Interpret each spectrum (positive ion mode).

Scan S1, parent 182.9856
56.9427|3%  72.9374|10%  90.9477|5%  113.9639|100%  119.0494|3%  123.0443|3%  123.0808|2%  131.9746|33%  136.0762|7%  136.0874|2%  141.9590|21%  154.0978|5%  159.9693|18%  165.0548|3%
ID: Reads as inorganic or metal-containing ion. Confidence 0.80. Elutes at 27 s.

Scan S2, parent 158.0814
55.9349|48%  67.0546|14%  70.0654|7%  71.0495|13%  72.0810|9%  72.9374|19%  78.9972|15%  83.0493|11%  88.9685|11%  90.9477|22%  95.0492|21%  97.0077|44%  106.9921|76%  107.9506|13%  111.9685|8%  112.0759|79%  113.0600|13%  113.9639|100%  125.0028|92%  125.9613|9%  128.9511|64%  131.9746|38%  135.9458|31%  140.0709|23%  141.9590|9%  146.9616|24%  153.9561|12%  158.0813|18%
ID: Ion C7H12NO3+, likely [M+H]+ of C7H11NO3; structure open. Much of the strong signal is not assigned to this ion. Elutes at 27 s.

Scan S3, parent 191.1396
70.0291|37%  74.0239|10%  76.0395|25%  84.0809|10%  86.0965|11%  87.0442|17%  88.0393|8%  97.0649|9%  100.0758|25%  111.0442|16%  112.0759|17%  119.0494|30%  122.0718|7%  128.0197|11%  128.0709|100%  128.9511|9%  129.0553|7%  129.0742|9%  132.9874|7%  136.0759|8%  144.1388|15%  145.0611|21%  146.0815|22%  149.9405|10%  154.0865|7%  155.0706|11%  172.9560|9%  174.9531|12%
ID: Ion C8H19N2O3+, likely [M+NH4]+ of C8H15NO3; structure open. Confidence 0.75. Elutes at 28 s.
Peak assignments: 70.0291 C3H4NO+; 74.0239 C2H4NO2+; 76.0395 C2H6NO2+; 84.0809 C5H10N+; 86.0965 C5H12N+; 87.0442 C4H7O2+; 88.0393 C3H6NO2+; 97.0649 C6H9O+ (loss of C2H10N2O2); 100.0758 C5H10NO+ (loss of C3H9NO2); 112.0759 C6H10NO+ (loss of C2H9NO2); 128.0709 C6H10NO2+ (loss of C2H9NO); 146.0815 C6H12NO3+ (loss of C2H7N)

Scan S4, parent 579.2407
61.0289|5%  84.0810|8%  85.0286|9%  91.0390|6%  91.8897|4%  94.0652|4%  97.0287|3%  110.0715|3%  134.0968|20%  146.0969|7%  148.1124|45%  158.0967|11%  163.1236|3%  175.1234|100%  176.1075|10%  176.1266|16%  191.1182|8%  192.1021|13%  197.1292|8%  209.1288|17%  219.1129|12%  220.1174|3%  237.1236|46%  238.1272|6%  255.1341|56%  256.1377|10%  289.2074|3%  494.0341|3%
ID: Precursor loses C12H20O10 to 255.1341. By mass alone: 158.0967 C11H12N+, 148.1124 C10H14N+, 146.0969 C10H12N+, 134.0968 C9H12N+, 91.0390 C3H7O3+, 85.0286 C4H5O2+, 84.0810 C5H10N+. Elutes at 28 s.

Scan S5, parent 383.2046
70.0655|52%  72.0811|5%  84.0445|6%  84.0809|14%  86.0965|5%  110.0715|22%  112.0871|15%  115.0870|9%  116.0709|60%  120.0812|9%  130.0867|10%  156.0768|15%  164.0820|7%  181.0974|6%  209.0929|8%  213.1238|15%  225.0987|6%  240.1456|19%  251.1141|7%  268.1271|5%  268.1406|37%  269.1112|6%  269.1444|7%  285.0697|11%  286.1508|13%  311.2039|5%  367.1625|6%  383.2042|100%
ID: Ion C16H27N6O5+, likely [M+H]+ of C16H26N6O5; structure open. Confidence 0.80. Elutes at 29 s.
Peak assignments: 70.0655 C4H8N+; 72.0811 C4H10N+; 84.0445 C4H6NO+; 84.0809 C5H10N+; 86.0965 C5H12N+; 110.0715 C5H8N3+; 112.0871 C5H10N3+; 115.0870 C5H11N2O+; 116.0709 C5H10NO2+; 120.0812 C8H10N+; 130.0867 C6H12NO2+; 156.0768 C6H10N3O2+; 164.0820 C8H10N3O+; 181.0974 C9H13N2O2+; 209.0929 C10H13N2O3+; 213.1238 C10H17N2O3+; 225.0987 C9H13N4O3+; 240.1456 C10H18N5O2+; 251.1141 C11H15N4O3+; 268.1406 C11H18N5O3+; 286.1508 C11H20N5O4+ (loss of C5H7NO); 383.2042 C16H27N6O5+ (precursor)
Possible structures for C16H26N6O5 [M+H]+ (probability): N=C(N)NCCCC(NC(=O)C1CCC(=O)N1)C(=O)N1CCCC1C(=O)O (in silico) 15%; something else 85%

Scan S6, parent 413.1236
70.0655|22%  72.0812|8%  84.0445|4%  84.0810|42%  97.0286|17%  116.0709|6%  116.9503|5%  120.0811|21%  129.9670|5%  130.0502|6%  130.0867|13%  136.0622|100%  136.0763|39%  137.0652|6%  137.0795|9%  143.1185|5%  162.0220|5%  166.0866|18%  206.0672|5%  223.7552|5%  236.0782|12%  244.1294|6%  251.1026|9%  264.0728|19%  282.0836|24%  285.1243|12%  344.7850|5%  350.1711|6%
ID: Ion C15H21N6O6S+, likely [M+H]+ of C15H20N6O6S; structure open. Confidence 0.87. Elutes at 30 s.
Peak assignments: 70.0655 C4H8N+; 72.0812 C4H10N+; 84.0445 C4H6NO+; 84.0810 C5H10N+; 97.0286 C5H5O2+; 116.0709 C5H10NO2+; 120.0811 C8H10N+; 130.0502 C5H8NO3+; 130.0867 C6H12NO2+; 136.0622 C5H6N5+; 136.0763 C8H10NO+; 143.1185 C7H15N2O+; 162.0220 C5H8NO3S+; 166.0866 C9H12NO2+; 236.0782 C9H10N5O3+; 244.1294 C10H18N3O4+; 251.1026 C12H15N2O4+; 264.0728 C10H10N5O4+; 282.0836 C10H12N5O5+
Possible structures for C15H20N6O6S [M+H]+ (probability): CC(=O)NC(CSCC1OC(n2cnc3c(N)ncnc32)C(O)C1O)C(=O)O (in silico) 16%; something else 84%

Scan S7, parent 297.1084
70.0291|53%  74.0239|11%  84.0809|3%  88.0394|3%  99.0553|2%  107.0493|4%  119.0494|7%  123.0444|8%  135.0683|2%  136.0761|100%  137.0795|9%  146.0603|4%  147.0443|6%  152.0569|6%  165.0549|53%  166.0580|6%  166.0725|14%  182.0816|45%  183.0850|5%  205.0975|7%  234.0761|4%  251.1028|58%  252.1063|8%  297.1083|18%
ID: Tentatively NC(CC(=O)NC(Cc1ccc(O)cc1)C(=O)O)C(=O)O (C13H16N2O6, [M+H]+). Confidence 0.62. Elutes at 30 s.
Peak assignments: 70.0291 C3H4NO+; 74.0239 C2H4NO2+; 119.0494 C8H7O+; 123.0444 C7H7O2+; 136.0761 C8H10NO+; 147.0443 C9H7O2+; 165.0549 C9H9O3+; 182.0816 C9H12NO3+; 205.0975 C11H13N2O2+ (loss of C2H4O4); 234.0761 C12H12NO4+ (loss of CH5NO2); 251.1028 C12H15N2O4+ (loss of CH2O2); 297.1083 C13H17N2O6+ (precursor)
Possible structures for C13H16N2O6 [M+H]+ (probability): NC(CC(=O)NC(Cc1ccc(O)cc1)C(=O)O)C(=O)O 62%; Aspartyltyrosine, NC(CC(=O)O)C(=O)NC(Cc1ccc(O)cc1)C(=O)O 9%; something else 29%

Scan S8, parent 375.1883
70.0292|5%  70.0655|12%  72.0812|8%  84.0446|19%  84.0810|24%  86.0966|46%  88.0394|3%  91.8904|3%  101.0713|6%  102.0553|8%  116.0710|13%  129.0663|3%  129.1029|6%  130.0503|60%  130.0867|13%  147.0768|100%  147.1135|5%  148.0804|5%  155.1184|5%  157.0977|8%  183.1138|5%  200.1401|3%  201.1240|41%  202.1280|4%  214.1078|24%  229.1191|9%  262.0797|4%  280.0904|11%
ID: [M+H]+ of C15H26N4O7; a weak lead is Leu-Asp-Gln, CC(C)CC(N)C(=O)NC(CC(=O)O)C(=O)NC(CCC(N)=O)C(=O)O or something close to it. Confidence 0.50. Elutes at 30 s.
Peak assignments: 70.0292 C3H4NO+; 70.0655 C4H8N+; 72.0812 C4H10N+; 84.0446 C4H6NO+; 84.0810 C5H10N+; 86.0966 C5H12N+; 101.0713 C4H9N2O+; 102.0553 C4H8NO2+; 116.0710 C5H10NO2+; 129.1029 C6H13N2O+; 130.0503 C5H8NO3+; 130.0867 C6H12NO2+; 147.0768 C5H11N2O3+; 147.1135 C6H15N2O2+; 155.1184 C8H15N2O+; 157.0977 C7H13N2O2+; 183.1138 C9H15N2O2+; 201.1240 C9H17N2O3+; 214.1078 C10H16NO4+; 229.1191 C10H17N2O4+

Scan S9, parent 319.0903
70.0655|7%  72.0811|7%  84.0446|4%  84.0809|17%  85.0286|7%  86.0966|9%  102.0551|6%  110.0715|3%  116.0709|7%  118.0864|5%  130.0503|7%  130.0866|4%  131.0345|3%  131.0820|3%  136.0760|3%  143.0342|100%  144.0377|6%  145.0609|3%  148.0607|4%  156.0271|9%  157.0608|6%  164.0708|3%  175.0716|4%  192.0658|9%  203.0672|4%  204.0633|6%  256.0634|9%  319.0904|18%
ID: Ion C13H16N2NaO6+, likely [M+Na]+ of C13H16N2O6; structure open. Confidence 0.80. Elutes at 31 s.
Peak assignments: 70.0655 C4H8N+; 72.0811 C4H10N+; 84.0446 C4H6NO+; 84.0809 C5H10N+; 85.0286 C4H5O2+; 86.0966 C5H12N+; 102.0551 C4H8NO2+; 116.0709 C5H10NO2+; 118.0864 C5H12NO2+; 130.0503 C5H8NO3+; 130.0866 C6H12NO2+; 143.0342 C6H7O4+; 156.0271 C4H7NNaO4+; 157.0608 C6H9N2O3+; 192.0658 C10H10NO3+; 203.0672 C7H11N2O5+; 204.0633 C9H11NNaO3+; 319.0904 C13H16N2NaO6+ (precursor)

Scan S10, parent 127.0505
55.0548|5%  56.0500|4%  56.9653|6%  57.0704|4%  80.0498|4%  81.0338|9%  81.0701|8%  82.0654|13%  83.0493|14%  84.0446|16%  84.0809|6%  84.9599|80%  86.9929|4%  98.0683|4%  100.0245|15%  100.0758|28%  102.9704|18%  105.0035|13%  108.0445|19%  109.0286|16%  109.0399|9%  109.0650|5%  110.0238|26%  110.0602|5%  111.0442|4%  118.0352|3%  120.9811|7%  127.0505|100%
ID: Composition C5H7N2O2+; not identified further. This scan alone may not settle the call. Elutes at 31 s.

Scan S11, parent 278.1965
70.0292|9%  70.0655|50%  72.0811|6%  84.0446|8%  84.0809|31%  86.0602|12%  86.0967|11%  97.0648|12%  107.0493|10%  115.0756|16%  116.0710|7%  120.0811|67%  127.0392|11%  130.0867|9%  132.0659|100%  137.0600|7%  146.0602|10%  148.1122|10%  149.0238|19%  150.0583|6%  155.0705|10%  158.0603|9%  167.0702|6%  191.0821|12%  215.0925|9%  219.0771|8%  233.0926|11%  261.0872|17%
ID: Ion formula probably C13H28NO5+. This spectrum alone may not be enough to confirm it. Confidence 0.57. Elutes at 32 s.
Peak assignments: 97.0648 C6H9O+; 107.0493 C7H7O+; 115.0756 C6H11O2+; 127.0392 C6H7O3+; 137.0600 C8H9O2+

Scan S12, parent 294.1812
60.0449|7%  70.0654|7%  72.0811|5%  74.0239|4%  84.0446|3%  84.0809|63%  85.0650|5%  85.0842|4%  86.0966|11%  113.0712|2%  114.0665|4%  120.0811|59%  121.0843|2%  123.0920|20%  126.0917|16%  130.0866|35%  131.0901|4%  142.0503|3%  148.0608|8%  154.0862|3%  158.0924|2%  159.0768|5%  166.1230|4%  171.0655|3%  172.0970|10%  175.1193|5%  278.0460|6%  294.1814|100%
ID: Ion formula probably C15H24N3O3+. Class: Carboxylic acids and derivatives. Confidence 0.66. Elutes at 32 s.
Peak assignments: 60.0449 C2H6NO+; 70.0654 C4H8N+; 72.0811 C4H10N+; 74.0239 C2H4NO2+; 84.0446 C4H6NO+; 84.0809 C5H10N+; 85.0650 C5H9O+; 86.0966 C5H12N+; 114.0665 C4H8N3O+; 120.0811 C8H10N+; 126.0917 C7H12NO+; 130.0866 C6H12NO2+; 142.0503 C6H8NO3+; 154.0862 C8H12NO2+; 159.0768 C6H11N2O3+; 166.1230 C10H16NO+; 172.0970 C8H14NO3+; 294.1814 C15H24N3O3+ (precursor)
Possible structures for C15H23N3O3 [M+H]+ (probability): phenylalanyllysine, NCCCCC(NC(=O)C(N)Cc1ccccc1)C(=O)O 41%; something else 59%

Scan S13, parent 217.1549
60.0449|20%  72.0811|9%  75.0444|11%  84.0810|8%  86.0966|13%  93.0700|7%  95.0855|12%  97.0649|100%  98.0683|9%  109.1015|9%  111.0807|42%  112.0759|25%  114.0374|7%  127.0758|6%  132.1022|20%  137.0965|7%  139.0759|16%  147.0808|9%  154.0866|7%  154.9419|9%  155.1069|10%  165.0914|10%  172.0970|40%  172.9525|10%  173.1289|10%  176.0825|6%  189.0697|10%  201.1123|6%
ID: Ion C10H21N2O3+, likely [M+NH4]+ of C10H17NO3; structure open. Confidence 0.78. Elutes at 32 s.
Peak assignments: 60.0449 C2H6NO+; 72.0811 C4H10N+; 75.0444 C3H7O2+; 84.0810 C5H10N+; 86.0966 C5H12N+; 93.0700 C7H9+; 95.0855 C7H11+; 97.0649 C6H9O+; 109.1015 C8H13+; 111.0807 C7H11O+; 112.0759 C6H10NO+; 127.0758 C7H11O2+ (loss of C3H10N2O); 132.1022 C6H14NO2+ (loss of C4H7NO); 137.0965 C9H13O+ (loss of CH8N2O2); 139.0759 C8H11O2+ (loss of C2H10N2O); 154.0866 C8H12NO2+ (loss of C2H9NO); 155.1069 C9H15O2+ (loss of CH6N2O); 172.0970 C8H14NO3+ (loss of C2H7N); 173.1289 C8H17N2O2+ (loss of C2H4O)

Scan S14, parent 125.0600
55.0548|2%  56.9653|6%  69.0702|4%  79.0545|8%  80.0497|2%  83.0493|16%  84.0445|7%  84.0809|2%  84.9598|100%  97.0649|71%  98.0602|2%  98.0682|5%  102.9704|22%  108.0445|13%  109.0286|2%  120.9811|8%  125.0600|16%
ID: Composition C7H9O2+; not identified further. Much of the strong signal is not assigned to this ion. Elutes at 32 s.

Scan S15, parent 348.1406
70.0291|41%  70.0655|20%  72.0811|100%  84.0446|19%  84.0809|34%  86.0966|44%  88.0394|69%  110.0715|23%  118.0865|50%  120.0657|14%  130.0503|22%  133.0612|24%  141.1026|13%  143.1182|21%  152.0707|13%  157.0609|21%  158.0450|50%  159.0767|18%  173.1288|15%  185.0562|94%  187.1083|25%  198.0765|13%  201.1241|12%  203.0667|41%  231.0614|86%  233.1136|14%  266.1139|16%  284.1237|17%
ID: [M+H]+ of C13H21N3O8; a weak lead is Asp-Asp-Val, CC(C)C(NC(=O)C(CC(=O)O)NC(=O)C(N)CC(=O)O)C(=O)O or something close to it. Confidence 0.51. Elutes at 34 s.
Peak assignments: 70.0291 C3H4NO+; 70.0655 C4H8N+; 72.0811 C4H10N+; 84.0446 C4H6NO+; 84.0809 C5H10N+; 86.0966 C5H12N+; 88.0394 C3H6NO2+; 110.0715 C5H8N3+; 118.0865 C5H12NO2+; 120.0657 C4H10NO3+; 130.0503 C5H8NO3+; 133.0612 C4H9N2O3+; 141.1026 C7H13N2O+; 143.1182 C7H15N2O+; 152.0707 C8H10NO2+; 157.0609 C6H9N2O3+; 158.0450 C6H8NO4+; 159.0767 C6H11N2O3+; 173.1288 C8H17N2O2+; 185.0562 C7H9N2O4+; 187.1083 C8H15N2O3+; 198.0765 C9H12NO4+; 201.1241 C9H17N2O3+; 203.0667 C7H11N2O5+; 231.0614 C8H11N2O6+; 233.1136 C9H17N2O5+; 266.1139 C12H16N3O4+ (loss of CH6O4); 284.1237 C12H18N3O5+ (loss of CH2O2 + H2O)
Possible structures for C13H21N3O8 [M+H]+ (probability): Asp-Asp-Val, CC(C)C(NC(=O)C(CC(=O)O)NC(=O)C(N)CC(=O)O)C(=O)O 51%; something else 49%

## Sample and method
Organism or sample type: Mus musculus
MS platform: Q Exactive
Study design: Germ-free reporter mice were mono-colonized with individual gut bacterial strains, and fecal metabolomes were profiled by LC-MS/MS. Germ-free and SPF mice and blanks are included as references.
Treatment: mono-colonized with Prevotella buccae
Material: feces
Data set: Mono-Colonized GF Reporter Mice
MassIVE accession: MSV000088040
